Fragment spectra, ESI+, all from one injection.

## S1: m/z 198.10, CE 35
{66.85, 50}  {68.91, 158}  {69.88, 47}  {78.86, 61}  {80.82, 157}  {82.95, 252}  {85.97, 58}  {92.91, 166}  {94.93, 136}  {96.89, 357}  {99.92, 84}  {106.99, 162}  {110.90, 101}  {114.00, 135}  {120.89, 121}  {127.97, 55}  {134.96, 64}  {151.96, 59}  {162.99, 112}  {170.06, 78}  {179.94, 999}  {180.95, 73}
Tentative composition C6H16NO6+. The call may need more than this one scan. tR 20.3 min.

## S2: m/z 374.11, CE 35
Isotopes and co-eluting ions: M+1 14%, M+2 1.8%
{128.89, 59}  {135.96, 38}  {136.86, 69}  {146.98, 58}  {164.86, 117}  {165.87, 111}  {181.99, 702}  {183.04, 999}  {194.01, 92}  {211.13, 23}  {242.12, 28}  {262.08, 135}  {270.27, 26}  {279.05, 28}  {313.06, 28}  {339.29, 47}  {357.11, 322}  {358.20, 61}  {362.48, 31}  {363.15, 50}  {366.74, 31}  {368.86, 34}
Tentative composition C15H20NO10+. The call may need more than this one scan. tR 20.5 min.

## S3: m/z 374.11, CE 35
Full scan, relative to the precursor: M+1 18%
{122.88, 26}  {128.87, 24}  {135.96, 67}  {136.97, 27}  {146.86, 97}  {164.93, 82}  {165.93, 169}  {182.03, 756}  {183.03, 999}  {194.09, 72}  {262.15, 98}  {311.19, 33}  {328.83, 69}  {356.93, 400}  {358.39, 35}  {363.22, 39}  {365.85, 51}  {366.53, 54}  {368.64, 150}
Tentative composition C15H20NO10+. The call may need more than this one scan. tR 20.6 min.

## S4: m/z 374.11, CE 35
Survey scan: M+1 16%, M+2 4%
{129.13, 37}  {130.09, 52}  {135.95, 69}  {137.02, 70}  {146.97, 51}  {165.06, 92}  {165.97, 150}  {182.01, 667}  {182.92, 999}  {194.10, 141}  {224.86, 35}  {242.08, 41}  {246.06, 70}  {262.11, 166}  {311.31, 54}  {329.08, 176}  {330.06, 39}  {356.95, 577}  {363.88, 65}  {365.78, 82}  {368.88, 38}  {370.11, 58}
Tentative composition C15H20NO10+. The call may need more than this one scan. tR 20.7 min.

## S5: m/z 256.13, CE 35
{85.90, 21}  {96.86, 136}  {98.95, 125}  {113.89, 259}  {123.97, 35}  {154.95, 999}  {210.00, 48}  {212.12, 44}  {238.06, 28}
Tentative composition C11H18N3O4+. The call may need more than this one scan. tR 20.8 min.

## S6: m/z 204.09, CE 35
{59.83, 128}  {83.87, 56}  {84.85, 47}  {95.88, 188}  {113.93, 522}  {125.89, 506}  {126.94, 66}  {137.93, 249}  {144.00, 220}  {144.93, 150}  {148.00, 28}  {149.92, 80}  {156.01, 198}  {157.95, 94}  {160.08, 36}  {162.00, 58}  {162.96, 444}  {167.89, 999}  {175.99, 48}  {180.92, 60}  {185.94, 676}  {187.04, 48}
Tentative composition C8H14NO5+. The call may need more than this one scan. tR 21.1 min.

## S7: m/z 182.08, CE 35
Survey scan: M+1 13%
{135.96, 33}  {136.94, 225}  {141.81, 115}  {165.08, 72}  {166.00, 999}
Tentative composition C9H12NO3+. The call may need more than this one scan. tR 21.2 min.

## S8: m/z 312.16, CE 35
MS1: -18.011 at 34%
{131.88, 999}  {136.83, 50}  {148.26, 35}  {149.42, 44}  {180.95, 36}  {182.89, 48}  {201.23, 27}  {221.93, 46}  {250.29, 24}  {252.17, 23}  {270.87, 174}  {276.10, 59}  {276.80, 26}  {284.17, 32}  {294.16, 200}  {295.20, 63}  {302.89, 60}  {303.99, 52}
Tentative composition C12H26NO8+. The call may need more than this one scan. tR 21.4 min.

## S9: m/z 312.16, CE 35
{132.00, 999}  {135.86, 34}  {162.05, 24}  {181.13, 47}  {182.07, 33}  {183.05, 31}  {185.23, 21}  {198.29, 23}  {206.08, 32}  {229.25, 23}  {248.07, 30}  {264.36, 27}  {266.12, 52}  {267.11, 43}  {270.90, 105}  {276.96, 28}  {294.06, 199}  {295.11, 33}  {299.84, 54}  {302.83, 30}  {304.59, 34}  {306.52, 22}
Tentative composition C12H26NO8+. The call may need more than this one scan. tR 21.4 min.

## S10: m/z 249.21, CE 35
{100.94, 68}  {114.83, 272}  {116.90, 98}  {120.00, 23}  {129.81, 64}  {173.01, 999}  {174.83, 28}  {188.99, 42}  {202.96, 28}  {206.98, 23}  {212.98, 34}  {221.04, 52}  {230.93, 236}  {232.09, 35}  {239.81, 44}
Tentative composition C13H29O4+. The call may need more than this one scan. tR 21.5 min.

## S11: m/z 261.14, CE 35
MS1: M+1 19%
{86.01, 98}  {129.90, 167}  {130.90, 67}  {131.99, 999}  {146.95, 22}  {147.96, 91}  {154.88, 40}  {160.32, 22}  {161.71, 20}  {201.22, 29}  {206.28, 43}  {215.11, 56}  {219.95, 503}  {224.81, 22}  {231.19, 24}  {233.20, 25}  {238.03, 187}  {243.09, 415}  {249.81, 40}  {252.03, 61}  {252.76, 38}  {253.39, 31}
Tentative composition C11H21N2O5+. The call may need more than this one scan. tR 22.0 min.

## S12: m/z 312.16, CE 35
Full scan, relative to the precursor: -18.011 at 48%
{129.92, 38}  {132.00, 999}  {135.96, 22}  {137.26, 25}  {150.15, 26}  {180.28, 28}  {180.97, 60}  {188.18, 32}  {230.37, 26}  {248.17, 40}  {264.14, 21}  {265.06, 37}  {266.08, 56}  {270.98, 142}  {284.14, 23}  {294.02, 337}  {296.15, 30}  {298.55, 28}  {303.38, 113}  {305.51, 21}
Tentative composition C12H26NO8+. The call may need more than this one scan. tR 22.4 min.

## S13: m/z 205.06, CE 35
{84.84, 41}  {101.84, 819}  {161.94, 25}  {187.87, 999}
Tentative composition C7H13N2O3S+. The call may need more than this one scan. tR 23.5 min.

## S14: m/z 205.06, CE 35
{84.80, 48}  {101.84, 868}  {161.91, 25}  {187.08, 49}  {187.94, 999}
Tentative composition C7H13N2O3S+. The call may need more than this one scan. tR 23.6 min.

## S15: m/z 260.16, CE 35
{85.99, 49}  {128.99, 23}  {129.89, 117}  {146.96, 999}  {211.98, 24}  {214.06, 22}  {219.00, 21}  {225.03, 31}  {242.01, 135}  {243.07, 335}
Tentative composition C11H22N3O4+. The call may need more than this one scan. tR 23.6 min.

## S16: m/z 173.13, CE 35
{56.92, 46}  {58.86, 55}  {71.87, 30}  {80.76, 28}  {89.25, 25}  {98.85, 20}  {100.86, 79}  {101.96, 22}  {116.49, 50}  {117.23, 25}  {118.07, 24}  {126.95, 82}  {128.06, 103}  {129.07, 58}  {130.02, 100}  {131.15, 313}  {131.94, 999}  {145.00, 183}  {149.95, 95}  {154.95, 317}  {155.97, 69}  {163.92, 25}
Tentative composition C8H17N2O2+. The call may need more than this one scan. tR 24.7 min.

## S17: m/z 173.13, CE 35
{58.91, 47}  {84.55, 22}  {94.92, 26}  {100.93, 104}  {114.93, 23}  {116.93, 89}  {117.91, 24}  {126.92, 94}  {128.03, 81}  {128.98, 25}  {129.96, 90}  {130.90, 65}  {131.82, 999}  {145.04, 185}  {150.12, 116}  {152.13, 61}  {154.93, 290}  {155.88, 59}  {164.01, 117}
Tentative composition C8H17N2O2+. The call may need more than this one scan. tR 24.8 min.

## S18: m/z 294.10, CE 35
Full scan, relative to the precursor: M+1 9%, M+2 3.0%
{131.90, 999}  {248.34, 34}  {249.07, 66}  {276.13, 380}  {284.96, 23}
Tentative composition C11H20NO6S+. The call may need more than this one scan. tR 25.6 min.

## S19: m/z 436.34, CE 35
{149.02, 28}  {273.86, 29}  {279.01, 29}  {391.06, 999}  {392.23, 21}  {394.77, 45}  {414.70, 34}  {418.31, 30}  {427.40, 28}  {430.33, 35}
Tentative composition C26H46NO4+. The call may need more than this one scan. tR 25.6 min.

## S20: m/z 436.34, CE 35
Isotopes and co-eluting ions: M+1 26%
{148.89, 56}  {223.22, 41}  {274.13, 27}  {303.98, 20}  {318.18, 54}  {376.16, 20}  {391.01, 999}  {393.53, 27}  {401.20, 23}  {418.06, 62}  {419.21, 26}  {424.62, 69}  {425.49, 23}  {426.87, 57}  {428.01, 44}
Tentative composition C26H46NO4+. The call may need more than this one scan. tR 25.7 min.

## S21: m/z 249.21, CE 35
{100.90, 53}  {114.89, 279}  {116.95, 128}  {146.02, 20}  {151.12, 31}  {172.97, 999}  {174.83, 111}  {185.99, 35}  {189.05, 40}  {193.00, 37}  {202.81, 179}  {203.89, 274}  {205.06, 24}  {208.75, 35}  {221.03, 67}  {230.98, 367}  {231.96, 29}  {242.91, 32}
Tentative composition C13H29O4+. The call may need more than this one scan. tR 25.8 min.

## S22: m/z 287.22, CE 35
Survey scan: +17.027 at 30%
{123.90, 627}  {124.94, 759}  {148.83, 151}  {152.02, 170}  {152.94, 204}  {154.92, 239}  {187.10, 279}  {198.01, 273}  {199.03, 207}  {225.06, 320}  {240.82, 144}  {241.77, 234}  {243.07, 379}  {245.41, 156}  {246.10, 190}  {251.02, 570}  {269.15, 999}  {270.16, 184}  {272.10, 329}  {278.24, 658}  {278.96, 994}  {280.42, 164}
Tentative composition C16H31O4+. The call may need more than this one scan. tR 25.8 min.

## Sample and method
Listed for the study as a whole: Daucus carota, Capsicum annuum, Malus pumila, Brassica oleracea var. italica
Acquired on: LTQ-FT (Thermo Fisher Scientific)
Sample metadata: organism: Brassica rapa var. pekinensis; tissue: shoot; isolate: KDRI2022_SE62_KP005
Data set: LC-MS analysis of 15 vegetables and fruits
